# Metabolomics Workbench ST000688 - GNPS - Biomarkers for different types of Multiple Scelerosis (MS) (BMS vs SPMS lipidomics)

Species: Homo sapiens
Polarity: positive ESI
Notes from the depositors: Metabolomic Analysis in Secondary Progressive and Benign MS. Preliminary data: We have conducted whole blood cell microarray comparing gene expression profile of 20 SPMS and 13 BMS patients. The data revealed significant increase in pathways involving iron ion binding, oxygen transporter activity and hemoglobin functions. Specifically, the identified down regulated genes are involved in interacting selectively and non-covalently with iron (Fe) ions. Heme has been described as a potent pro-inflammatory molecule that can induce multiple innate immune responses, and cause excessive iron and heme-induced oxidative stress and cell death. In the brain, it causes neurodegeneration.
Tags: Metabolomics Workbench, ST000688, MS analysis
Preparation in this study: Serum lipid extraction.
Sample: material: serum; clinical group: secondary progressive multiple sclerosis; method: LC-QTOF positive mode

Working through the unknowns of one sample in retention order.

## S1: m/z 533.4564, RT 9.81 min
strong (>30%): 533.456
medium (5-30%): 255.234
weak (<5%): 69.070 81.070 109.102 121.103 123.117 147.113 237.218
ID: Fragments with one fitting formula: 123.117 C9H15+, 109.102 C8H13+, 81.070 C6H9+, 69.070 C5H9+.

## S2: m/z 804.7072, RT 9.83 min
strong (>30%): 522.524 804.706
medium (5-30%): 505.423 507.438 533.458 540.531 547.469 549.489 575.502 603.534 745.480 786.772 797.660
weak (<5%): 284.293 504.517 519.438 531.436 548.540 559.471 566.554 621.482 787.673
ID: Best ion formula, uncertain: C50H94NO6+. (p = 0.87).
Annotated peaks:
- 284.293 C18H38NO+
- 505.423 C32H57O4+
- 507.438 C32H59O4+
- 519.438 C33H59O4+
- 522.524 C34H68NO2+
- 531.436 C34H59O4+
- 533.458 C34H61O4+
- 540.531 C34H70NO3+
- 547.469 C35H63O4+
- 548.540 C36H70NO2+
- 549.489 C35H65O4+
- 559.471 C36H63O4+
- 575.502 C37H67O4+
- 603.534 C39H71O4+
- 787.673 C50H91O6+ loss of NH3
- 804.706 C50H94NO6+ precursor

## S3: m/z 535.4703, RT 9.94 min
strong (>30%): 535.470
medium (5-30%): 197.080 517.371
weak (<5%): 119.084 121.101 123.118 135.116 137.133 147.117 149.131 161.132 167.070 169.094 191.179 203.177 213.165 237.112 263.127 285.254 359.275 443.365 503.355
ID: Candidate ion formulas, none certain: C34H63O4+ 0.51. If right, neutral C34H62O4, [M+H]+. Assuming C34H63O4+: fragments: 203.177 C15H23+, 197.080 C10H13O4+, 191.179 C14H23+, 167.070 C9H11O3+, 161.132 C12H17+, 147.117 C11H15+, 137.133 C10H17+, 135.116 C10H15+, 121.101 C9H13+, 119.084 C9H11+.

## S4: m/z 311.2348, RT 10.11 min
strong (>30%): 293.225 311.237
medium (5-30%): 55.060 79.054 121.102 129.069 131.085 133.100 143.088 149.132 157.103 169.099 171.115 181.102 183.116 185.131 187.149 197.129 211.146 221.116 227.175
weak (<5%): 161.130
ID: Best ion formula, uncertain: C22H31O+. The call may need more than this one scan. (p = 0.56).
Annotated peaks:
- 79.054 C6H7+
- 121.102 C9H13+
- 129.069 C10H9+
- 131.085 C10H11+
- 133.100 C10H13+
- 149.132 C11H17+
- 171.115 C13H15+
- 181.102 C14H13+
- 183.116 C14H15+
- 185.131 C14H17+
- 293.225 C22H29+ loss of H2O
- 311.237 C22H31O+ precursor

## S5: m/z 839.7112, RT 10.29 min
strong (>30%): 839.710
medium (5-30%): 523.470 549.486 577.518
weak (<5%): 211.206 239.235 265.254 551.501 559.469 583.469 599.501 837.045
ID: Best ion formula, uncertain: C52H96NaO6+.
Annotated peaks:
- 211.206 C14H27O+
- 239.235 C16H31O+
- 583.469 C36H64NaO4+
- 839.710 C52H96NaO6+ precursor

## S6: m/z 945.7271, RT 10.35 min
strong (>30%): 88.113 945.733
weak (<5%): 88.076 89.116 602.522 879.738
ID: The ion is C59H102KO6+. Another ion of the same compound would help confirm this.

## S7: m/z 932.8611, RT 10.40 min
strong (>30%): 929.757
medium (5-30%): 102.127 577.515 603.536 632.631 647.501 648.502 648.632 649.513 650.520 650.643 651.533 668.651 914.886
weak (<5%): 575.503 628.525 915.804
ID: The ion is C59H114NO6+.

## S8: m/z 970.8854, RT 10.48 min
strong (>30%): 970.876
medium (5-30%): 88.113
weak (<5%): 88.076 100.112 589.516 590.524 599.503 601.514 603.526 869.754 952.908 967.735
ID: Best ion formula, uncertain: C62H116NO6+. (p = 0.65).
Annotated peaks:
- 589.516 C38H69O4+
- 599.503 C39H67O4+
- 601.514 C39H69O4+
- 869.754 C56H101O6+
- 970.876 C62H116NO6+ precursor

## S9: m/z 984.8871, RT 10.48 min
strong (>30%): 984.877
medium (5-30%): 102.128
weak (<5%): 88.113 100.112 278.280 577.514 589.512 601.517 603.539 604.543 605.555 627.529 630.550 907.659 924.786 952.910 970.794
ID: Fragments with one fitting formula: 102.128 C6H16N+, 100.112 C6H14N+.

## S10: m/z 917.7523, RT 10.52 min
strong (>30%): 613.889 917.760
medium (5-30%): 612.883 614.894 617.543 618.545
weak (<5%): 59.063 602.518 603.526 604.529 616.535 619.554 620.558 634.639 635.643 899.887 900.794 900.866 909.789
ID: Best ion formula, uncertain: C58H102NaO6+. Another ion of the same compound would help confirm this.

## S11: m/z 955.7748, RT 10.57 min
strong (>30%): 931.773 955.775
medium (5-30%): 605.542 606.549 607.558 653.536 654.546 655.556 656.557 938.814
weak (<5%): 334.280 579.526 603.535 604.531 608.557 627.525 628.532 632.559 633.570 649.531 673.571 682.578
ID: Best ion formula, uncertain: C61H104NaO6+.
Annotated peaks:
- 579.526 C35H72NaO4+
- 605.542 C37H74NaO4+
- 607.558 C37H76NaO4+
- 955.775 C61H104NaO6+ precursor

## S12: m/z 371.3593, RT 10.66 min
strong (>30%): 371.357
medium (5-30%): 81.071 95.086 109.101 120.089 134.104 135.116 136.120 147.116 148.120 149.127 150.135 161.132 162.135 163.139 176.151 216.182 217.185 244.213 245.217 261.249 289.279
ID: Fragments with one fitting formula: 161.132 C12H17+, 149.127 C6H17N2O2+, 147.116 C11H15+, 135.116 C10H15+, 109.101 C8H13+, 95.086 C7H11+.

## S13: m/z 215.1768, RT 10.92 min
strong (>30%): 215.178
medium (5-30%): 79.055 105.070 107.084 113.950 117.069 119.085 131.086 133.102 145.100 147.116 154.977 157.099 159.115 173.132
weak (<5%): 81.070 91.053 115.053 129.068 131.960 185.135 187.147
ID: Best ion formula, uncertain: C16H23+. (p = 0.90).
Annotated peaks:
- 81.070 C6H9+
- 91.053 C7H7+
- 105.070 C8H9+
- 107.084 C8H11+
- 115.053 C9H7+
- 117.069 C9H9+ loss of C7H14
- 119.085 C9H11+ loss of C7H12
- 129.068 C10H9+ loss of C6H14
- 131.086 C10H11+ loss of C6H12
- 145.100 C11H13+ loss of C5H10
- 147.116 C11H15+ loss of C5H8
- 159.115 C12H15+ loss of C4H8
- 173.132 C13H17+ loss of C3H6
- 187.147 C14H19+ loss of C2H4
- 215.178 C16H23+ precursor

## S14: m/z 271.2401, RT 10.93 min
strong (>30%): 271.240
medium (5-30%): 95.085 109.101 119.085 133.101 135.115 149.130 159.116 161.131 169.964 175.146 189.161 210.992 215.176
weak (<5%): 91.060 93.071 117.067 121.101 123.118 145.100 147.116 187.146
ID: Best ion formula, uncertain: C20H31+. This scan alone may not settle the call.

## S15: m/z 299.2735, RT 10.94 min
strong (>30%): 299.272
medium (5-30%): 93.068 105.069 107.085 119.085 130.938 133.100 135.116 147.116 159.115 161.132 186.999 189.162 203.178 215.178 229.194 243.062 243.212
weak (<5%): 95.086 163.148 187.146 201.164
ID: Best ion formula, uncertain: C22H35+. This scan alone may not settle the call. (p = 0.78).
Annotated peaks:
- 95.086 C7H11+
- 105.069 C8H9+
- 107.085 C8H11+
- 119.085 C9H11+
- 133.100 C10H13+
- 135.116 C10H15+
- 147.116 C11H15+
- 161.132 C12H17+
- 163.148 C12H19+
- 189.162 C14H21+
- 201.164 C15H21+ loss of C7H14
- 203.178 C15H23+ loss of C7H12
- 215.178 C16H23+ loss of C6H12
- 229.194 C17H25+ loss of C5H10
- 299.272 C22H35+ precursor
